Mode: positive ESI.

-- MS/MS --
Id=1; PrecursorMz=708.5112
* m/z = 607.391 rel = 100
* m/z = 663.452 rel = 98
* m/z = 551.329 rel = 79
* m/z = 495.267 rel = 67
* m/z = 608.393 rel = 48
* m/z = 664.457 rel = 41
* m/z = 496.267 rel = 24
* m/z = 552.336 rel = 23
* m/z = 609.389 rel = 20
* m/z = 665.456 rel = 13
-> Precursor loses C2H7N to 663.452. Formula: undetermined. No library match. Elutes at 12.2 min.

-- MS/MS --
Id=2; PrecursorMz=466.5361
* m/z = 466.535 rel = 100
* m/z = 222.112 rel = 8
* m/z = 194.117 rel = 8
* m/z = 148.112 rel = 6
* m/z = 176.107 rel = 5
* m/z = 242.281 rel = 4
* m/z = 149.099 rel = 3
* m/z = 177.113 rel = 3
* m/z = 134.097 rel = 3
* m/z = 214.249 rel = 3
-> Small ions: 148.112 C10H14N+. Formula: undetermined. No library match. Elutes at 10.2 min.

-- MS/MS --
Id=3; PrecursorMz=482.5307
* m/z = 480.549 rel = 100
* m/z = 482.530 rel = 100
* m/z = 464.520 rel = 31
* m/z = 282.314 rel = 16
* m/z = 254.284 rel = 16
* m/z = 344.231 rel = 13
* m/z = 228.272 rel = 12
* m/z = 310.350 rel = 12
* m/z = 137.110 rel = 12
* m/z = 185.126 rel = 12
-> Best ion formula, uncertain: C32H68NO+. A better scan would help confirm this. Some main peaks are unassigned, so the spectrum may be mixed. Elutes at 13.2 min.

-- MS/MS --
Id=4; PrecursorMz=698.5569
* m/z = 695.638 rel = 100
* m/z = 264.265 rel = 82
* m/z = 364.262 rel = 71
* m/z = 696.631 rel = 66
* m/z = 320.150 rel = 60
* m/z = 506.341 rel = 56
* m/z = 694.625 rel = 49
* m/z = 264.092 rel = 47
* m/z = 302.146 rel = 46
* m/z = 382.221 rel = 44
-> Best ion formula, uncertain: C40H76NO8+. Elutes at 11.0 min.

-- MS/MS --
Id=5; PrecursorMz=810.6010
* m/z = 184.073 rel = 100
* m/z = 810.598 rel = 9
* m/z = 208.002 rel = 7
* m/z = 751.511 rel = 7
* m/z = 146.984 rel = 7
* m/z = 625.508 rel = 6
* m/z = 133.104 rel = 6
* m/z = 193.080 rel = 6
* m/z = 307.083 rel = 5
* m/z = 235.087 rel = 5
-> Likely the lipid PC 38:4 (C46H84NO8P, [M+H]+). Elutes at 12.3 min.
Annotated peaks: m/z 810.598 C46H85NO8P+ (precursor); m/z 184.073 C5H15NO4P+; m/z 146.984 C4H4O4P+

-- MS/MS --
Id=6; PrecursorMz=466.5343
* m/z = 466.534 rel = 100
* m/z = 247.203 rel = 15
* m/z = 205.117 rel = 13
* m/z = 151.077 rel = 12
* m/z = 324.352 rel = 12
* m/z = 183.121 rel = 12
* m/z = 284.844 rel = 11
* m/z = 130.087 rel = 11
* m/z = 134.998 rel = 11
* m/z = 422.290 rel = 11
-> Best ion formula, uncertain: C32H68N+. Some main peaks are unassigned, so the spectrum may be mixed. Elutes at 8.9 min.

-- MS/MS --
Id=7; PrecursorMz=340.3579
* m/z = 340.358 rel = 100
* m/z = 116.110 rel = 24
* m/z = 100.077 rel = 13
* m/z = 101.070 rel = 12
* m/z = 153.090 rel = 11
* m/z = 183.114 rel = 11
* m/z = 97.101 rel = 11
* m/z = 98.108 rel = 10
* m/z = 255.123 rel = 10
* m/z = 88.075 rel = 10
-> Best ion formula, uncertain: C22H46NO+. A better scan would help confirm this. Elutes at 10.9 min.

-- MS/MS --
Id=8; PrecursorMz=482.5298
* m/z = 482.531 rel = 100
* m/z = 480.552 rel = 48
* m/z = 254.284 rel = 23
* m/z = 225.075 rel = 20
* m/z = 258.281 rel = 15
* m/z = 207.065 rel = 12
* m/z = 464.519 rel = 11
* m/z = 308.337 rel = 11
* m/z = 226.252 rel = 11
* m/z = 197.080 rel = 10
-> The ion is C32H68NO+. A better scan would help confirm this. Elutes at 9.5 min.

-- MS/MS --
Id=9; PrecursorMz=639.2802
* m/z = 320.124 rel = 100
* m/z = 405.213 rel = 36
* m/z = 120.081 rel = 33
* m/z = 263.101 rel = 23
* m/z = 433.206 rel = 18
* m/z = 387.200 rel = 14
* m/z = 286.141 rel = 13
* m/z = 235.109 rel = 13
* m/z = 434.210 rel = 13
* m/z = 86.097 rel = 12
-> Small ions: 120.081 C8H10N+, 86.097 C5H12N+. Possible markers: 120.081 (phenylalanine immonium). Formula: undetermined. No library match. Elutes at 3.6 min.

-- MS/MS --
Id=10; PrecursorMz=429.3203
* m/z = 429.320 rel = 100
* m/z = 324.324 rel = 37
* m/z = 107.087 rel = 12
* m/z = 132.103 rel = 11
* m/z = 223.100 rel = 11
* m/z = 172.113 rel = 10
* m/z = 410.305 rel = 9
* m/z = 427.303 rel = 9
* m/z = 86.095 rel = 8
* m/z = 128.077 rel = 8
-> Small ions: 172.113 C12H14N+, 132.103 C6H14NO2+. Formula: undetermined. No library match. Elutes at 7.7 min.

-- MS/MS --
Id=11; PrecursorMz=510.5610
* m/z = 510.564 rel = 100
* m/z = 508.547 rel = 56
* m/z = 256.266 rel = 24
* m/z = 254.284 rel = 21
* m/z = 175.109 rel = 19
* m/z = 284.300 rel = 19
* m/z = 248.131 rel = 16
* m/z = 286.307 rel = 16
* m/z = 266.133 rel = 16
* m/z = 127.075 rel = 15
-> Best ion formula, uncertain: C34H72NO+. Some main peaks are unassigned, so the spectrum may be mixed. Elutes at 9.0 min.

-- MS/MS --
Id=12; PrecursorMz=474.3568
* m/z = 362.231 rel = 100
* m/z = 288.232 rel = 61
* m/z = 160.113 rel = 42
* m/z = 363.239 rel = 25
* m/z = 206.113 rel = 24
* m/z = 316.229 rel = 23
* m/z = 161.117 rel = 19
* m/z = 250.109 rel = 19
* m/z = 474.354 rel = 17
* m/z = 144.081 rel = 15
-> Small ions: 160.113 C11H14N+, 144.081 C10H10N+. Formula: undetermined. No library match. Elutes at 10.6 min.

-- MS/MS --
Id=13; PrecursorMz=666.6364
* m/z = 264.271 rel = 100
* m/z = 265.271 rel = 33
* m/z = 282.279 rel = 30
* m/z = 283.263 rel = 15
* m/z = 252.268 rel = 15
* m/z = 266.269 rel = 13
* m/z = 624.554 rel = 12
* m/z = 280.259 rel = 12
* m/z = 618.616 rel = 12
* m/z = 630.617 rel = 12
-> The ion is C42H84NO4+. A better scan would help confirm this. Elutes at 13.0 min.

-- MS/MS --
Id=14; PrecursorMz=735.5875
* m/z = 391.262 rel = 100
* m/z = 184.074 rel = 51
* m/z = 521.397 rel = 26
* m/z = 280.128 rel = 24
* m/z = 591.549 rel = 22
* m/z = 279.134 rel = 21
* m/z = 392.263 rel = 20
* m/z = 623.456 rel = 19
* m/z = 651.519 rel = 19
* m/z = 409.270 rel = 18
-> Tentative formulas, best first: C43H79N2O7+ 0.23. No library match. Elutes at 12.8 min.

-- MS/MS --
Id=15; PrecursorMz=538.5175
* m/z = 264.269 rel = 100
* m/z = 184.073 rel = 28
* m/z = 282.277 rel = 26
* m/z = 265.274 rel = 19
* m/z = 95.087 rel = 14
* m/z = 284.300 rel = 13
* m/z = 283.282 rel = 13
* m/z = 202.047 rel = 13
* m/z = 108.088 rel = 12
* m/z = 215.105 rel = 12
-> C34H68NO3+; most likely C34H67NO3 as [M+H]+. No structure assigned. Some main peaks are unassigned, so the spectrum may be mixed. Elutes at 13.3 min.

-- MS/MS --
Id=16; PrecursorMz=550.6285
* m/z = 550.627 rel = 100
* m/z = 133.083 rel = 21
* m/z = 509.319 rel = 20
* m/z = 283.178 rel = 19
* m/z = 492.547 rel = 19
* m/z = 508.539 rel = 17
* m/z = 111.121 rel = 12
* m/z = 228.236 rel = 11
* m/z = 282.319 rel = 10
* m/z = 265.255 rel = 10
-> Best ion formula, uncertain: C38H80N+. Elutes at 10.3 min.

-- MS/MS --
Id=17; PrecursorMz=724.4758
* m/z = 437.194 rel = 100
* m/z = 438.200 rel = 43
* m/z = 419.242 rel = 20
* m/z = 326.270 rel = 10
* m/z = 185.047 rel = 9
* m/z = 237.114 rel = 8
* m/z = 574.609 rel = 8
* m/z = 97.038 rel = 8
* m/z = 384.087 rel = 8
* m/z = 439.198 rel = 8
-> Tentative formulas, best first: C41H67NNaO8+ 0.08. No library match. Elutes at 5.9 min.

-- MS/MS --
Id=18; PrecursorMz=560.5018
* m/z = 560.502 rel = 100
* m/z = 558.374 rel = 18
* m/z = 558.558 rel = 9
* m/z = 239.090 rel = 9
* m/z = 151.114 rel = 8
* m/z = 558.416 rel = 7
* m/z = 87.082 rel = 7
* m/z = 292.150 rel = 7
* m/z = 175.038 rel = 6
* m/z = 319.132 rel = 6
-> The ion is C34H67NNaO3+. Another ion of the same compound would help confirm this. Elutes at 9.4 min.

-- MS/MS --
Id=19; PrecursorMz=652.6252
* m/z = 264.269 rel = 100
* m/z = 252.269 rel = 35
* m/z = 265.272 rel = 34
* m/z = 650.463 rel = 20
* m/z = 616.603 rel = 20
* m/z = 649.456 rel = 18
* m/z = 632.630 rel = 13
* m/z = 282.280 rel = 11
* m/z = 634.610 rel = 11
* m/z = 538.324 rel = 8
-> C41H82NO4+; most likely C41H81NO4 as [M+H]+. No structure assigned. Class: Sphingolipids. Elutes at 10.8 min.
Annotated peaks: m/z 616.603 C41H78NO2+ loss of 2 H2O; m/z 282.280 C18H36NO+; m/z 264.269 C18H34N+; m/z 252.269 C17H34N+

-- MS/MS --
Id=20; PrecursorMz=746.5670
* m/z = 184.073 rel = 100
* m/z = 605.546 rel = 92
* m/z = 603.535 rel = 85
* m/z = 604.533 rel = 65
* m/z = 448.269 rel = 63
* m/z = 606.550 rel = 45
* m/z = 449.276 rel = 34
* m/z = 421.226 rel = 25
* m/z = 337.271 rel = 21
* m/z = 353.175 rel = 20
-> Best ion formula, uncertain: C41H81NO8P+. Class: Glycerophospholipids. Elutes at 7.2 min.
Annotated peaks: m/z 604.533 C38H70NO4+; m/z 603.535 C39H71O4+; m/z 184.073 C5H15NO4P+

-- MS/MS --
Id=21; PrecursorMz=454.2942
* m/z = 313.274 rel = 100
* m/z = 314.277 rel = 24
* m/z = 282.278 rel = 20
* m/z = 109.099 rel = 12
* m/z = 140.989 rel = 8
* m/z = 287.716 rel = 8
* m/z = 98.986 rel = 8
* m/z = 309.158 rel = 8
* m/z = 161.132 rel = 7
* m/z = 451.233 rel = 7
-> Best ion formula, uncertain: C21H45NO7P+. Class: Glycerophospholipids. Elutes at 6.7 min.
Annotated peaks: m/z 313.274 C19H37O3+; m/z 161.132 C12H17+

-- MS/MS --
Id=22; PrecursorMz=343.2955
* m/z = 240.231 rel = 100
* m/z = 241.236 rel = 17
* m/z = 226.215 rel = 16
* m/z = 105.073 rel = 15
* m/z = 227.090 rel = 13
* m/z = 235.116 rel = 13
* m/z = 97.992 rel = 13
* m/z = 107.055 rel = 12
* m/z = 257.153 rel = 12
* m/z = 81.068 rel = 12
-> The ion is C19H39N2O3+. Some main peaks are unassigned, so the spectrum may be mixed. Elutes at 5.4 min.

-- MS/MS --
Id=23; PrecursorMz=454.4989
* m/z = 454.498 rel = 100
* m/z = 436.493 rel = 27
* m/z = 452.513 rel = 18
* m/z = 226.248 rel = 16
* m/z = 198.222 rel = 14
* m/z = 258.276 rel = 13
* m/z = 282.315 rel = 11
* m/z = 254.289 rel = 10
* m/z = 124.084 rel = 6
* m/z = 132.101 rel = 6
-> Best ion formula, uncertain: C30H64NO+. A better scan would help confirm this. Elutes at 13.1 min.

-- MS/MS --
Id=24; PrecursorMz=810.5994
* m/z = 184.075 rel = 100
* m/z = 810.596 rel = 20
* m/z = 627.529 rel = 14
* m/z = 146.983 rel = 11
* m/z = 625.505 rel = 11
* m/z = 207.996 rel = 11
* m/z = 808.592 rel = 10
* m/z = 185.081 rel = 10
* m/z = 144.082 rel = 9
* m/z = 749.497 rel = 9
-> The ion is C46H85NO8P+. Elutes at 12.2 min.

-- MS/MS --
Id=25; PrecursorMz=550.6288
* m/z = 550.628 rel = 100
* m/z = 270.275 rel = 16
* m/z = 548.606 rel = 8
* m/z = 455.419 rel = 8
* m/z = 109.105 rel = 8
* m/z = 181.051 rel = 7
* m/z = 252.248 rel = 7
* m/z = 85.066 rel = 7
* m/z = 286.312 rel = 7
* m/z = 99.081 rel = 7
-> Best ion formula, uncertain: C38H80N+. Elutes at 10.6 min.

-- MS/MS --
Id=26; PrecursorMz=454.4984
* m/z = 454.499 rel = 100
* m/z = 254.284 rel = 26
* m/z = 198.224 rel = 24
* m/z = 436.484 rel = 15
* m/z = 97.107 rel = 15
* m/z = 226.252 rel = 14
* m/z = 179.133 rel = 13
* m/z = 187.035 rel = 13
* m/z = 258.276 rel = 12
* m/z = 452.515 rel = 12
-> Best ion formula, uncertain: C30H64NO+. Elutes at 11.9 min.

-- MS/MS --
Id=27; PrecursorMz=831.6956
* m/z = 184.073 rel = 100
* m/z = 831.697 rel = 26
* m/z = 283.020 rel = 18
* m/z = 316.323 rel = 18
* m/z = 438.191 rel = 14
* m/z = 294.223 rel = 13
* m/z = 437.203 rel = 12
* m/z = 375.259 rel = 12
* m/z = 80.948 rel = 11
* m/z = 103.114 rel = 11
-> Tentatively the lipid SM 42:0;O4 (C47H97N2O8P, [M+H-H2O]+). Elutes at 6.4 min.

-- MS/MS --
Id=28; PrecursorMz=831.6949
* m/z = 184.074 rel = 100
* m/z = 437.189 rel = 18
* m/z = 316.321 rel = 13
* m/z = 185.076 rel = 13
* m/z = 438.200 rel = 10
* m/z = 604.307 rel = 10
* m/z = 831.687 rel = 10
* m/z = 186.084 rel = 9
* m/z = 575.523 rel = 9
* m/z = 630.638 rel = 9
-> Likely the lipid SM 42:0;O4 (C47H97N2O8P, [M+H-H2O]+). Elutes at 6.4 min.
Annotated peaks: m/z 831.687 C47H96N2O7P+ (precursor); m/z 316.321 C19H42NO2+; m/z 184.074 C5H15NO4P+

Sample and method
Study organism: Homo sapiens
Mass spectrometer: maXis
Study design: Co-cultures of cystic fibrosis sputum samples with fermented food samples were grown in the WinCF system. Designs include fermented foods alone, sputum alone, sputum with food, and fermented foods at varying pH.
Sample: material: fermented food; food sample: FF5
Title: CF Sputum vs. Food
